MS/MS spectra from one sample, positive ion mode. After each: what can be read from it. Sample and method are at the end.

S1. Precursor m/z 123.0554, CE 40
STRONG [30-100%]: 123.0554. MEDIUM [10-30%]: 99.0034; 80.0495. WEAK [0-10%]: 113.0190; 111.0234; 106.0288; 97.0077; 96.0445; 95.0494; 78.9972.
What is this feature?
Likely Nicotinamide, NC(=O)c1cccnc1 (C6H6N2O, [M+H]+). RT = 3.3 min

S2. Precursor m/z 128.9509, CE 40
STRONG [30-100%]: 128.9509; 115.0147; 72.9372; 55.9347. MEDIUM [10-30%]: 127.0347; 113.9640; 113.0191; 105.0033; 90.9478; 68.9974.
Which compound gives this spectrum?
Likely inorganic or metal-containing ion. Estimated probability 0.80. RT = 3.3 min

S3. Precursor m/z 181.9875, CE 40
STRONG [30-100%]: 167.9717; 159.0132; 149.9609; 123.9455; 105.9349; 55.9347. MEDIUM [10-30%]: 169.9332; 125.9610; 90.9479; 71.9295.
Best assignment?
Likely inorganic or metal-containing ion. Estimated probability 0.80. RT = 3.3 min

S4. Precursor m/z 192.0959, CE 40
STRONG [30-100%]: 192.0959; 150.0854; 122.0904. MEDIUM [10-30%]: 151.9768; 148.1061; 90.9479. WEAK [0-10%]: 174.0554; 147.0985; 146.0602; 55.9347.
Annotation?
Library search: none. No confident formula. Neutral losses: C2H2O to 150.0854, CO2 to 148.1061. RT = 3.3 min

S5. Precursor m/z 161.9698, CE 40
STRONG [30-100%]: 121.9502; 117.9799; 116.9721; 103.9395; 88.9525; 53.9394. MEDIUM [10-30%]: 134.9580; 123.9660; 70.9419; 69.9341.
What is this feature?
Likely inorganic or metal-containing ion. Estimated probability 0.80. RT = 3.3 min

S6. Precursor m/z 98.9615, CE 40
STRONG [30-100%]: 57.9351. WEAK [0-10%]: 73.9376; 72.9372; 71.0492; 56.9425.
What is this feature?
Likely inorganic or metal-containing ion. Estimated probability 0.80. The spectrum may be mixed. RT = 3.3 min

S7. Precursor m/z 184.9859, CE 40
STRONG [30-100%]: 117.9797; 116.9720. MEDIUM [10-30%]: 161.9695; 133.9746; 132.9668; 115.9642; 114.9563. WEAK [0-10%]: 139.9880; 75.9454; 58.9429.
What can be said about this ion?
Likely inorganic or metal-containing ion. Estimated probability 0.80. RT = 3.3 min

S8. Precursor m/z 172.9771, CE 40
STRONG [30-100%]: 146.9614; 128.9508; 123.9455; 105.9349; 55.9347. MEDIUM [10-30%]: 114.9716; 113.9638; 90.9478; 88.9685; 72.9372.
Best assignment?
Likely inorganic or metal-containing ion. Estimated probability 0.80. RT = 3.3 min

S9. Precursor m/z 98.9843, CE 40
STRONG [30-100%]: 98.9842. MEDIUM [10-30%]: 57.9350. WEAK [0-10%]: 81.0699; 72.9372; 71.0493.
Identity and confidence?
Likely inorganic or metal-containing ion. Estimated probability 0.80. RT = 3.3 min

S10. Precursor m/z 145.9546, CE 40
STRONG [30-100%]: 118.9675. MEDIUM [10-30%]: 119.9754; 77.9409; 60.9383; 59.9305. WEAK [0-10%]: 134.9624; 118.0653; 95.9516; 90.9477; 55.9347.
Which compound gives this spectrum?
Likely inorganic or metal-containing ion. Estimated probability 0.80. RT = 3.3 min

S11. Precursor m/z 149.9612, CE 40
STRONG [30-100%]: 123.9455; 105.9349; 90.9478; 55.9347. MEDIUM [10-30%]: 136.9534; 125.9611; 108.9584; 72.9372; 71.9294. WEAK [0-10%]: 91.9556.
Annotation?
Likely inorganic or metal-containing ion. Estimated probability 0.80. RT = 3.4 min

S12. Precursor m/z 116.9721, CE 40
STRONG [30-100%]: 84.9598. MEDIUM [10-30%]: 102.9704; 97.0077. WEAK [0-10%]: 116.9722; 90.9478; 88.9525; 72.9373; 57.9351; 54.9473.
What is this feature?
Likely inorganic or metal-containing ion. Estimated probability 0.80. RT = 3.4 min

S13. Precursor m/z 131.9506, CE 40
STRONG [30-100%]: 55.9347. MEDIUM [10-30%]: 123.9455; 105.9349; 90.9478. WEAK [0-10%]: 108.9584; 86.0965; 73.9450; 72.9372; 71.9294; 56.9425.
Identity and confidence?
Likely inorganic or metal-containing ion. Estimated probability 0.80. RT = 3.4 min

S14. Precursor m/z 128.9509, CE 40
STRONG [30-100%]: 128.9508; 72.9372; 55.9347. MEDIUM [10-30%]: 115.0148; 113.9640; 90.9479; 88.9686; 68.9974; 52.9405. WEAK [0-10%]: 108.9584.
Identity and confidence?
Likely inorganic or metal-containing ion. Estimated probability 0.80. RT = 3.4 min

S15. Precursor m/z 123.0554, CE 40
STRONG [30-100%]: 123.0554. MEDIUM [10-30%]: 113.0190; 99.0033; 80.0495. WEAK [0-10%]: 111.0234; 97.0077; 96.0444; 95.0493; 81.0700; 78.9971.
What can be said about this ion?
Likely Nicotinamide, NC(=O)c1cccnc1 (C6H6N2O, [M+H]+). RT = 3.4 min

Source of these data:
Species: Mus musculus
Acquired on: Thermo Q Exactive HF hybrid Orbitrap
Material: brown adipose tissue
Genotype: wild type
Method: positive mode, BEH C18
Treatment: cold exposure 4 C
Time: 2 days
Title: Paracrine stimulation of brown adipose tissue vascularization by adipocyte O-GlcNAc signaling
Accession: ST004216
